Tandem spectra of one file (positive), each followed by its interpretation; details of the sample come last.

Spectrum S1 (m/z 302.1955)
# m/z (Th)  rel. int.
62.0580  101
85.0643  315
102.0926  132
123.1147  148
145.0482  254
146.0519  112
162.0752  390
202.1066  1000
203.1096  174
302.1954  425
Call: Tentative composition C15H28NO5+. This scan alone may not settle the call. (p = 0.75). RT 4.2 min.
Assigned peaks: m/z 302.1954 C15H28NO5+ precursor; m/z 202.1066 C9H16NO4+; m/z 162.0752 C6H12NO4+; m/z 145.0482 C6H9O4+; m/z 85.0643 C5H9O+
Chance of each structure for C15H27NO5 [M+H]+: 12% CC1(C)CC(O)CC(C)(C)N1CCOC(=O)CCC(=O)O; 4% CC1(C)CC(O)CC(C)(C)N1CCOC(=O)CCOC=O; 84% other

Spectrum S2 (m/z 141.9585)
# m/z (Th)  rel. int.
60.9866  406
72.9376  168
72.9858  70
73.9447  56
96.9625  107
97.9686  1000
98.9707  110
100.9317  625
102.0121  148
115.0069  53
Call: Reads as inorganic or metal-containing ion. (p = 0.80). RT 4.6 min.

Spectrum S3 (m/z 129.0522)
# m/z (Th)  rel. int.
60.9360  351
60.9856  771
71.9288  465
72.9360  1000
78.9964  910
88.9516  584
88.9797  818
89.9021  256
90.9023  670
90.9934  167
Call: Reads as inorganic or metal-containing ion. (p = 0.80). RT 4.1 min.

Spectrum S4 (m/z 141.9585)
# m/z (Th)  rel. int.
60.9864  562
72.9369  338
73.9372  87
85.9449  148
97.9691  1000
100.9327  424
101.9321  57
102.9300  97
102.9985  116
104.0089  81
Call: Reads as inorganic or metal-containing ion. (p = 0.80). RT 4.1 min.

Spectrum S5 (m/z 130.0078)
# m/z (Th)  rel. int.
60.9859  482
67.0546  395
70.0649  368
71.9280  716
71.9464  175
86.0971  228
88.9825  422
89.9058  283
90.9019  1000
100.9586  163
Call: Reads as inorganic or metal-containing ion. (p = 0.80). RT 4.1 min.

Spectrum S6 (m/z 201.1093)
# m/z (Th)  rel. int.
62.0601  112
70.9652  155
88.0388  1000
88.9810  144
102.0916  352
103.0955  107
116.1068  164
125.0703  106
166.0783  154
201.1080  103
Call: By mass alone: 62.0601 C2H8NO+. RT 4.4 min.

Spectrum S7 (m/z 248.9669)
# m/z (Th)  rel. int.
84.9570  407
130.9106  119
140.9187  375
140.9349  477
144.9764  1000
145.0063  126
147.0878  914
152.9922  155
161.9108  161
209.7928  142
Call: Reads as inorganic or metal-containing ion. (p = 0.65). RT 4.8 min.

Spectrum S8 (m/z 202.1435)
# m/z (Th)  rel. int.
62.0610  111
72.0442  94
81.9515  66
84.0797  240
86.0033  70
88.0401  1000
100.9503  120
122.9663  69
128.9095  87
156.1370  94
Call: Ion C10H20NO3+, likely [M+H]+ of C10H19NO3; structure open. RT 4.3 min.

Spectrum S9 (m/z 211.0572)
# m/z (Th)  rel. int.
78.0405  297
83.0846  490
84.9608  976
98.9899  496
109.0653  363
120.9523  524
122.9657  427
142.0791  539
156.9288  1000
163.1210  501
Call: By mass alone: 109.0653 C7H9O+, 83.0846 C6H11+. RT 4.4 min.

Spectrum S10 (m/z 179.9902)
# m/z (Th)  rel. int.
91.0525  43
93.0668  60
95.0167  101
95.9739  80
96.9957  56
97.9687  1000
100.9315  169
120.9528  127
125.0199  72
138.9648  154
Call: Reads as inorganic or metal-containing ion. (p = 0.80). RT 4.0 min.

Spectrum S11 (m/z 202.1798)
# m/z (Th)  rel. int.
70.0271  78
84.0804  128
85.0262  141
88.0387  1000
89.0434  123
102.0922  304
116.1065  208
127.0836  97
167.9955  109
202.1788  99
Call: Ion C11H24NO2+, likely [M+H]+ of C11H23NO2; structure open. (p = 0.78). RT 4.3 min.
Assigned peaks: m/z 202.1788 C11H24NO2+ precursor; m/z 116.1065 C6H14NO+ (C5H10O lost); m/z 88.0387 C3H6NO2+; m/z 84.0804 C5H10N+
Chance of each structure for C11H23NO2 [M+H]+: 20% 4-Hydroxy-1-(2-hydroxyethyl)-2,2,6,6-tetramethylpiperidine, CC1(C)CC(O)CC(C)(C)N1CCO; 80% other

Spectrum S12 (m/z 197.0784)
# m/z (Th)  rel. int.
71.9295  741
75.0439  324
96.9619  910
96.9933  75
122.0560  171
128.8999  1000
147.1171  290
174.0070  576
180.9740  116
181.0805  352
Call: By mass alone: 75.0439 C3H7O2+. RT 4.3 min.

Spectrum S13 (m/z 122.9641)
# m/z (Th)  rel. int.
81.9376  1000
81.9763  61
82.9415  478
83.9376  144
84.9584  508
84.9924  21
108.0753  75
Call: Reads as inorganic or metal-containing ion. (p = 0.80). RT 4.4 min.

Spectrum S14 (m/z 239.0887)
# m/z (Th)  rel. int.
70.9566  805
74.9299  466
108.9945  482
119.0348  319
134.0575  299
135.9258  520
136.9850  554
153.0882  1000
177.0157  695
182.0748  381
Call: Mass differences fit C3H2O3 to 153.0882. RT 4.4 min.

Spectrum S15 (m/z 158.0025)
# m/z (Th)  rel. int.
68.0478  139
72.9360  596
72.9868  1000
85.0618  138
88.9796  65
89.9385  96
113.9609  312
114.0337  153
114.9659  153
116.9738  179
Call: Reads as inorganic or metal-containing ion. This scan alone may not settle the call. (p = 0.78). RT 4.3 min.

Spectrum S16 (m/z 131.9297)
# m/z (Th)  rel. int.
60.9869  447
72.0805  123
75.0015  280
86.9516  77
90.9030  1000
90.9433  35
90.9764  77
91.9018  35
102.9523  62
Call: Reads as inorganic or metal-containing ion. (p = 0.80). RT 4.4 min.

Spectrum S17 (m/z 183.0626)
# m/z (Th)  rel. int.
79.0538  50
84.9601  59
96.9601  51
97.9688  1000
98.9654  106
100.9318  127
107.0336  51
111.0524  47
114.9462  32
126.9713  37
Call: Reads as inorganic or metal-containing ion. (p = 0.80). RT 4.5 min.

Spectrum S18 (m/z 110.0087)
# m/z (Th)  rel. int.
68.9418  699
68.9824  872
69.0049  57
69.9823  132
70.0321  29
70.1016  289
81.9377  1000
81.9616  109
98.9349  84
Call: Reads as inorganic or metal-containing ion. (p = 0.80). RT 4.2 min.

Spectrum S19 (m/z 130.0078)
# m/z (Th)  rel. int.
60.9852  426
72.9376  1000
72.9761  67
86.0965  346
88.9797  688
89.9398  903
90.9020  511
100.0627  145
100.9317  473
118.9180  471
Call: Reads as inorganic or metal-containing ion. (p = 0.65). RT 4.6 min.

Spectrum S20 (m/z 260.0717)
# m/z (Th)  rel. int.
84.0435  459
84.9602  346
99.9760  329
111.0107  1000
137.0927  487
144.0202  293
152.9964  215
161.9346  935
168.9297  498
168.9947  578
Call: Tentative composition C9H19KNO3S+. This ion alone may not settle the call. Some main peaks are unassigned, so the spectrum may be mixed. RT 4.7 min.

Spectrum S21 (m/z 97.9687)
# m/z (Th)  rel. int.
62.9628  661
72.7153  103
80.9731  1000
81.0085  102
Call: Reads as inorganic or metal-containing ion. This scan alone may not settle the call. (p = 0.78). RT 4.2 min.

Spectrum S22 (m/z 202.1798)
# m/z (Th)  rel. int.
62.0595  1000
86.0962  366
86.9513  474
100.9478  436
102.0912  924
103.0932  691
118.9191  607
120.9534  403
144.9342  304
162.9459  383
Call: [M+H]+ of C11H23NO2; best candidate, uncertain: 4-Hydroxy-1-(2-hydroxyethyl)-2,2,6,6-tetramethylpiperidine, CC1(C)CC(O)CC(C)(C)N1CCO. Some main peaks are unassigned, so the spectrum may be mixed. RT 4.7 min.

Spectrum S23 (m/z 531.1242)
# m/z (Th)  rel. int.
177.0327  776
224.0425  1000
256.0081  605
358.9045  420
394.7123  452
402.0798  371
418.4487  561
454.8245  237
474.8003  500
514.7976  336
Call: Ranked ion formulas (unconfirmed): C24H23N2O12+ 0.08. Mass differences fit C5H7NO3 to 402.0798. RT 4.4 min.

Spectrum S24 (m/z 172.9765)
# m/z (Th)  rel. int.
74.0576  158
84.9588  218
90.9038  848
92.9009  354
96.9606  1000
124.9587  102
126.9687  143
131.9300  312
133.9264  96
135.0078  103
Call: Reads as inorganic or metal-containing ion. (p = 0.80). RT 4.6 min.

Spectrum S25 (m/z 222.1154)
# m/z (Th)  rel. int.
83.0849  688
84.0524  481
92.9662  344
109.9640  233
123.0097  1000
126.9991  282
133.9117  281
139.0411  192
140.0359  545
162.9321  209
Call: Tentative composition C9H20NO3S+. Some main peaks are unassigned, so the spectrum may be mixed. RT 4.7 min.

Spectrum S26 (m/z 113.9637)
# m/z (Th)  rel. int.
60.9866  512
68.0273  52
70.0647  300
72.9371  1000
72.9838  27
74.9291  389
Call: Reads as inorganic or metal-containing ion. (p = 0.80). RT 4.5 min.

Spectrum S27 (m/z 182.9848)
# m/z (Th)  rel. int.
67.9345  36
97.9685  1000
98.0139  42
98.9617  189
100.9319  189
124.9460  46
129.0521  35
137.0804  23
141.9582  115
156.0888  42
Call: Reads as inorganic or metal-containing ion. (p = 0.80). RT 4.2 min.

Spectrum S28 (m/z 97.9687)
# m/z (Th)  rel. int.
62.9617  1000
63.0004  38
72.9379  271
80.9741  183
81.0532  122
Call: Reads as inorganic or metal-containing ion. (p = 0.65). RT 4.7 min.

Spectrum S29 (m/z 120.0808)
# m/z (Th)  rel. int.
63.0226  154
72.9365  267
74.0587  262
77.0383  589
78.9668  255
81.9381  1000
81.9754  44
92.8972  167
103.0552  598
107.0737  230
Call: Tentative composition C8H10N+. Some main peaks are unassigned, so the spectrum may be mixed. RT 4.1 min.

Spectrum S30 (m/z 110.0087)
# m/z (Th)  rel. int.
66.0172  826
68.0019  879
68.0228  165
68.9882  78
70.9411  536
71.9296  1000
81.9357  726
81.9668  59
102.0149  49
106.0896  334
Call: Reads as inorganic or metal-containing ion. This scan alone may not settle the call. (p = 0.75). RT 4.7 min.

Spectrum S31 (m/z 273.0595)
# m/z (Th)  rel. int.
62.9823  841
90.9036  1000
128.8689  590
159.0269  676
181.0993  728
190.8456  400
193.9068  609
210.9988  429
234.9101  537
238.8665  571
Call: Reads as inorganic or metal-containing ion. (p = 0.65). RT 4.5 min.

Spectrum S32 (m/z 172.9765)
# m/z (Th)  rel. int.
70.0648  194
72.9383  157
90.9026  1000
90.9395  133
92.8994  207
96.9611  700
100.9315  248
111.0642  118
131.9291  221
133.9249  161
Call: Reads as inorganic or metal-containing ion. (p = 0.80). RT 4.1 min.

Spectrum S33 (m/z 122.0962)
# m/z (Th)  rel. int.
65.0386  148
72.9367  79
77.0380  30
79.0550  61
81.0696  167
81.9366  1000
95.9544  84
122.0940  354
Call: Composition C8H12N+; not identified further. Some main peaks are unassigned, so the spectrum may be mixed. RT 4.4 min.

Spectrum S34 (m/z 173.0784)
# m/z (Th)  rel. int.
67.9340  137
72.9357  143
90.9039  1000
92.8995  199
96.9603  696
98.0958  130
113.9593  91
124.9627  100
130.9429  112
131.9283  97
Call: Reads as inorganic or metal-containing ion. (p = 0.80). RT 4.4 min.

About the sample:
Organism or sample type: Homo sapiens
Acquired on: 6540 Q-TOF LC/MS
Sample: treatment: anti-CD3/CD28 antibodies; time: 16 h; material: MAIT cells (CD161+ TCR Va7.2+), intracellular extract
Title: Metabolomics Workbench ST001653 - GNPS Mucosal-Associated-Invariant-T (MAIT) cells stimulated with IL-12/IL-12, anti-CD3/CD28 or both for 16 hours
